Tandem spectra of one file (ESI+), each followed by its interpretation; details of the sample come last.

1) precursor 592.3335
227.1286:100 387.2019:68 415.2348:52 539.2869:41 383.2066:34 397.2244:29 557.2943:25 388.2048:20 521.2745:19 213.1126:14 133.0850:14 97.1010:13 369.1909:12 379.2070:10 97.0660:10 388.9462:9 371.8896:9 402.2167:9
Mass differences fit H2O + NH3 to 557.2943. Low-mass fragments fit 97.1010 C7H13+, 97.0660 C6H9O+. RT = 5.0 min

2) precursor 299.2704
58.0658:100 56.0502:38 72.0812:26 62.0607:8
Ion formula probably C17H35N2O2+. Confidence 0.85. RT = 4.7 min

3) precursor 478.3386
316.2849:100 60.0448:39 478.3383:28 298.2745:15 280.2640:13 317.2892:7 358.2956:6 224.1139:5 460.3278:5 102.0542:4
Mass differences fit C6H10O5 to 316.2849, C6H12O6 to 298.2745. A weak lead: HexCer 18:0;O2, C24H47NO8, [M+H]+. Confidence 0.62. RT = 4.7 min

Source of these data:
Preparation in this study: Apple peel and flesh extracted together with methanol; reverse-phase C18 LC, Agilent 6545 Q-TOF, positive ESI, iterative data-dependent MS/MS at 20 and 40 eV collision energy.
Run type: pooled QC
Method: positive ESI, C18, iterative data-dependent MS/MS, collision energy 20 eV
Study: Apple Fruit Methanolic Extraction of Metabolites - Data Dependent LC-MSMS
